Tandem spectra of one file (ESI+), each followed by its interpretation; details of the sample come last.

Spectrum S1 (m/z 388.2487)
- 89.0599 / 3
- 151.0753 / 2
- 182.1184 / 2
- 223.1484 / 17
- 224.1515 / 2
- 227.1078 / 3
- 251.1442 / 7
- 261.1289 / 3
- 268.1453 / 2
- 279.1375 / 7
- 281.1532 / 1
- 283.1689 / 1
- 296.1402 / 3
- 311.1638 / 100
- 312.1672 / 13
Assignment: Ion formula probably C23H34NO4+. This ion alone may not settle the call. RT 11.2 min.
Peak formulas, by exact mass: 223.1484 C17H19+ (loss of C6H15NO4); 311.1638 C20H23O3+ (loss of C3H11NO)

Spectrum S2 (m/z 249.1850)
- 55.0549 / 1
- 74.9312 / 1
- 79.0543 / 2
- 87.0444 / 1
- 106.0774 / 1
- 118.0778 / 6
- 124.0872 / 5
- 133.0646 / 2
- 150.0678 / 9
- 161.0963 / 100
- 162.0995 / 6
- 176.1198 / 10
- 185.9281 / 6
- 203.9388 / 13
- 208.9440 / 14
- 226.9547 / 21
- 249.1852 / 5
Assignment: Ion formula probably C16H25O2+. RT 11.2 min.
Peak formulas, by exact mass: 161.0963 C11H13O+ (loss of C5H12O); 249.1852 C16H25O2+ precursor

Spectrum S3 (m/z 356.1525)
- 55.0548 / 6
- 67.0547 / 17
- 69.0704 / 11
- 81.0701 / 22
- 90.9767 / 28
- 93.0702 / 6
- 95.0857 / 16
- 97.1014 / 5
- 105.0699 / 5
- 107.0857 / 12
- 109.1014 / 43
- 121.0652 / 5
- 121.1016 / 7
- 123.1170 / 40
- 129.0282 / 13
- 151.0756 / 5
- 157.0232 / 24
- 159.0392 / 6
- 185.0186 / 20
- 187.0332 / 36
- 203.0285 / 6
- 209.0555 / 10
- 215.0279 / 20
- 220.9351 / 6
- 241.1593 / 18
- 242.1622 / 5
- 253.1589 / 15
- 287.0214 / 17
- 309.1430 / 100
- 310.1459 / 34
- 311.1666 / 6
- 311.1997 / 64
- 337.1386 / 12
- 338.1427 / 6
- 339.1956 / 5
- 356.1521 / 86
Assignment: Small ions: 123.1170 C9H15+, 121.1016 C9H13+, 121.0652 C8H9O+, 109.1014 C8H13+, 107.0857 C8H11+, 105.0699 C8H9+, 97.1014 C7H13+, 95.0857 C7H11+, 93.0702 C7H9+, 81.0701 C6H9+, 69.0704 C5H9+, 67.0547 C5H7+, 55.0548 C4H7+. No confident formula. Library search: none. RT 11.2 min.

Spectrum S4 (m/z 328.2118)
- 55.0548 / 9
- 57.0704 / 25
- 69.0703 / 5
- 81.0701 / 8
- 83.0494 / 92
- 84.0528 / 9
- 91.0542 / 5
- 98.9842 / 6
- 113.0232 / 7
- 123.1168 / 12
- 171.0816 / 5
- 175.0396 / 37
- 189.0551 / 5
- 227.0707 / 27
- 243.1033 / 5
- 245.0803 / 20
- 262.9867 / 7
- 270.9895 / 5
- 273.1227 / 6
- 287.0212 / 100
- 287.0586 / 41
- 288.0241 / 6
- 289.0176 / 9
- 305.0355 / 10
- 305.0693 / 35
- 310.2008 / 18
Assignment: Ion formula probably C17H30NO5+. Much of the strong signal is not assigned to this ion. RT 11.2 min.

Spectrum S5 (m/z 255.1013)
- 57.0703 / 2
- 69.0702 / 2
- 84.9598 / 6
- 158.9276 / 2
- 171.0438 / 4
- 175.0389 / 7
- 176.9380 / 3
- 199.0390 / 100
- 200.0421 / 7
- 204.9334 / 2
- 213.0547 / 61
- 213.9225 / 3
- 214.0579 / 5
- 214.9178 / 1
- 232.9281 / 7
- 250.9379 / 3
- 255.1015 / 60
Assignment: [M+H]+ of C16H14O3; probably 3-(alpha,alpha-dimethylallyl)psoralen, C=CC(C)(C)c1cc2cc3ccoc3cc2oc1=O or a near isomer. RT 11.2 min.
Peak formulas, by exact mass: 171.0438 C11H7O2+ (loss of C5H8O); 175.0389 C10H7O3+ (loss of C6H8); 199.0390 C12H7O3+ (loss of C4H8); 213.0547 C13H9O3+ (loss of C3H6); 255.1015 C16H15O3+ precursor
Ranked candidates for C16H14O3 [M+H]+: 3-(alpha,alpha-dimethylallyl)psoralen, C=CC(C)(C)c1cc2cc3ccoc3cc2oc1=O 0.49; other 0.51

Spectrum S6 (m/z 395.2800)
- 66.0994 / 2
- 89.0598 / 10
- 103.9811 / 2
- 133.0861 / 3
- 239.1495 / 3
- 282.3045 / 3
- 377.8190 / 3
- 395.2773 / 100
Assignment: Ion formula probably C23H39O5+. RT 11.2 min.

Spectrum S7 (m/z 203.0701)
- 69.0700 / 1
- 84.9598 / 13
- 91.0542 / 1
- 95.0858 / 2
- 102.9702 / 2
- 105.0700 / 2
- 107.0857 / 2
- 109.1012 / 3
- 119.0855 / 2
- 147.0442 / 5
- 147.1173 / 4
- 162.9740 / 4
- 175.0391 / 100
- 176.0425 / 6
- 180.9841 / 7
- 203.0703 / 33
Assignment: Ion formula probably C12H11O3+. RT 11.2 min.
Peak formulas, by exact mass: 147.0442 C9H7O2+ (loss of C3H4O); 175.0391 C10H7O3+ (loss of C2H4); 203.0703 C12H11O3+ precursor

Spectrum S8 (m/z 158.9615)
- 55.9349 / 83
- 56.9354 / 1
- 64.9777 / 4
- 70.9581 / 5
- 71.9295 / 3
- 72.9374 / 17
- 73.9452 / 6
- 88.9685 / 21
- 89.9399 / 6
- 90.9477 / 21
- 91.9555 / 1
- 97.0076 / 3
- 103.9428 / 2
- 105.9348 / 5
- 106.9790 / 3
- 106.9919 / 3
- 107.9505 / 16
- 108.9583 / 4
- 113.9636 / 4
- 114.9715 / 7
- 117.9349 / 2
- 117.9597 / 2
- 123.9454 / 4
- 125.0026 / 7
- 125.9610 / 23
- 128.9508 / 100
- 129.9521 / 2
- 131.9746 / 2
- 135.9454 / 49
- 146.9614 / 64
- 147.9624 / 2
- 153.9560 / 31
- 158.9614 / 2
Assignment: Likely inorganic or metal-containing ion. RT 11.3 min.

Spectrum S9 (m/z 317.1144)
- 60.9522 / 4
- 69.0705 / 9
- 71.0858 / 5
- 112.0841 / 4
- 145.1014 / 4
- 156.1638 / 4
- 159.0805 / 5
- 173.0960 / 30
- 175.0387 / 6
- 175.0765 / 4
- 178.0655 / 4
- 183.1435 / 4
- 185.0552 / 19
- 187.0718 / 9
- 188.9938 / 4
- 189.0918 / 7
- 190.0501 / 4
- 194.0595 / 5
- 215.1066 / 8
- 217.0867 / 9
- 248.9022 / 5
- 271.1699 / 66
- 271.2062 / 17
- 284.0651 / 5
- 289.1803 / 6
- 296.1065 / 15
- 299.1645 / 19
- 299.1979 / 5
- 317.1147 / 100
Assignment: Composition C19H18NaO3+; not identified further. This ion alone may not settle the call. RT 11.3 min.

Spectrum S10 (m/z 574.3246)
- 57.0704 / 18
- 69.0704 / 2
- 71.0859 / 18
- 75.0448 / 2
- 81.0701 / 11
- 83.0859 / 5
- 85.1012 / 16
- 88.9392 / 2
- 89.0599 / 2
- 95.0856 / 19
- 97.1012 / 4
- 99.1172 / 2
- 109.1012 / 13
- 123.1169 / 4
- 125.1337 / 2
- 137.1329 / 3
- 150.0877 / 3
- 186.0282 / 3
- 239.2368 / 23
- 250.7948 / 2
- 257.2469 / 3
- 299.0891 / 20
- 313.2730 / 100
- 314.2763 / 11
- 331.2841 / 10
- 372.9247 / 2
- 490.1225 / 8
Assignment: Tentatively the lipid SQMG 16:0 (C25H48O11S, [M+NH4]+). RT 11.3 min.
Peak formulas, by exact mass: 57.0704 C4H9+; 71.0859 C5H11+; 81.0701 C6H9+; 83.0859 C6H11+; 85.1012 C6H13+; 95.0856 C7H11+; 109.1012 C8H13+; 239.2368 C16H31O+; 313.2730 C19H37O3+; 331.2841 C19H39O4+

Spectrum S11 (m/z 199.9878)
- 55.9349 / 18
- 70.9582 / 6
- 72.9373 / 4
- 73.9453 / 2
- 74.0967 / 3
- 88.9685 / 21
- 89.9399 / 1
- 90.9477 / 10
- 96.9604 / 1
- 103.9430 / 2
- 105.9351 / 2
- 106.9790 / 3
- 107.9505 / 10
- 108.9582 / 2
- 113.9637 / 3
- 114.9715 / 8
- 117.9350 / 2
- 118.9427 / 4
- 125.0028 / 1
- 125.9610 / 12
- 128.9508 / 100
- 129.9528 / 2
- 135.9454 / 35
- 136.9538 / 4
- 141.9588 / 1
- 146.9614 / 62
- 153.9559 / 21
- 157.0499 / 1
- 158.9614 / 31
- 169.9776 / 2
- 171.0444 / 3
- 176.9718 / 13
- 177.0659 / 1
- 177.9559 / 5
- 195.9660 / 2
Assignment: Likely inorganic or metal-containing ion. RT 11.3 min.

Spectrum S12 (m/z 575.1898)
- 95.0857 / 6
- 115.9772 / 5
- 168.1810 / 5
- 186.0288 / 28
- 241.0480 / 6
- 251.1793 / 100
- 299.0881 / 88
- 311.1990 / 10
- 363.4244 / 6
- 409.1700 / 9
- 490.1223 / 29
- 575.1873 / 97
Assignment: Small ions: 95.0857 C7H11+. Formula candidates: C25H36O13P+, score 0.19. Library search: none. RT 11.3 min.

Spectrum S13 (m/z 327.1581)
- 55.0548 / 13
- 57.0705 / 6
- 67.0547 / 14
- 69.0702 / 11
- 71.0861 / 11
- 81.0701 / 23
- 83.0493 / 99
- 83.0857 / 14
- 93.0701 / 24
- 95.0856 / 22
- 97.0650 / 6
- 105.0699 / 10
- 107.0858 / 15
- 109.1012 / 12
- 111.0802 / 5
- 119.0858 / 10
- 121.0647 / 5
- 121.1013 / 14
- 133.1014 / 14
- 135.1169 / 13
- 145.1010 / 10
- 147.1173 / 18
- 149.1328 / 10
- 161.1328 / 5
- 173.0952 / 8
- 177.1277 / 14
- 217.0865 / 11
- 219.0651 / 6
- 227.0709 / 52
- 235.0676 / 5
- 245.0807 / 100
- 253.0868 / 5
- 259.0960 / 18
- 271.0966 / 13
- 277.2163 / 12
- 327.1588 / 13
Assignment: Losses from the precursor: C4H8 to 271.0966, C5H8 to 259.0960. Formula candidates: C20H23O4+, score 0.52. If C20H23O4+: peaks explained: 271.0966 C16H15O4+, 259.0960 C15H15O4+, 253.0868 C16H13O3+, 245.0807 C14H13O4+, 227.0709 C14H11O3+, 219.0651 C12H11O4+, 217.0865 C13H13O3+, 177.1277 C12H17O+, 173.0952 C12H13O+, 161.1328 C12H17+, 149.1328 C11H17+, 147.1173 C11H15+, 145.1010 C11H13+, 135.1169 C10H15+, 133.1014 C10H13+, 121.1013 C9H13+, 121.0647 C8H9O+, 119.0858 C9H11+, 111.0802 C7H11O+, 109.1012 C8H13+, 107.0858 C8H11+, 105.0699 C8H9+, 97.0650 C6H9O+, 95.0856 C7H11+, 93.0701 C7H9+, 83.0857 C6H11+, 83.0493 C5H7O+, 81.0701 C6H9+, 71.0861 C5H11+, 69.0702 C5H9+, 67.0547 C5H7+, 57.0705 C4H9+, 55.0548 C4H7+. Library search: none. RT 11.3 min.

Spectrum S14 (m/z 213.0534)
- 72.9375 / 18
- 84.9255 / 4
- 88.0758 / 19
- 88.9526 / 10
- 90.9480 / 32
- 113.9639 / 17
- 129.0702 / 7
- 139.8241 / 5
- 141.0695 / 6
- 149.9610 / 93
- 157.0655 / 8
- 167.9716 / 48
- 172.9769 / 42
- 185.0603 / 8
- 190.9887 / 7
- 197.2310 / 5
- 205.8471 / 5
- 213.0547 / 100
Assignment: Small ions: 141.0695 C11H9+, 129.0702 C10H9+, 88.0758 C4H10NO+. No confident formula. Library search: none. RT 11.3 min.

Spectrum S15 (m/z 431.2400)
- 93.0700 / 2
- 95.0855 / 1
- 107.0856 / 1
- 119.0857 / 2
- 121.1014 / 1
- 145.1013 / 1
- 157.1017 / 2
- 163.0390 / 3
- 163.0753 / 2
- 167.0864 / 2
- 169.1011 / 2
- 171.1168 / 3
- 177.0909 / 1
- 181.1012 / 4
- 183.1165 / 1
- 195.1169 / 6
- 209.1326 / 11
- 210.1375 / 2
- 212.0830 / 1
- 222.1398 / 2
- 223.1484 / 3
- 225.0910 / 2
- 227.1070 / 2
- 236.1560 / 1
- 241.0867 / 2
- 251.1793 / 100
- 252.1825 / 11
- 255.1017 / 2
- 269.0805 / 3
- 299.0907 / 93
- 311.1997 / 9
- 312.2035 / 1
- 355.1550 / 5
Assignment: No confident formula. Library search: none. RT 11.3 min.

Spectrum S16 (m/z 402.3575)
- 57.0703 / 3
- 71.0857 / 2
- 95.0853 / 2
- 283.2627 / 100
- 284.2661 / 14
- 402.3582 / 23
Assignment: [M]+ of C23H48NO4; probably 2-hexadecanoyloxyethyl-bis(2-hydroxyethyl)-methylazanium, CCCCCCCCCCCCCCCC(=O)OCC[N+](C)(CCO)CCO or a near isomer. RT 11.3 min.
Peak formulas, by exact mass: 283.2627 C18H35O2+ (loss of C5H13NO2); 402.3582 C23H48NO4+ precursor
Ranked candidates: 2-hexadecanoyloxyethyl-bis(2-hydroxyethyl)-methylazanium, CCCCCCCCCCCCCCCC(=O)OCC[N+](C)(CCO)CCO as [M]+ 0.70; 2-[2-[2-(methylamino)ethoxy]ethoxy]ethyl hexadecanoate, CCCCCCCCCCCCCCCC(=O)OCCOCCOCCNC as [M+H]+ 0.05; other 0.25

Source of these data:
Mass spectrometer: Q-Exactive plus
Material: NIH standard mixture
Method: MS1 resolution 17K, TOP8
Dose: concentration level 1
Run type: standard
Data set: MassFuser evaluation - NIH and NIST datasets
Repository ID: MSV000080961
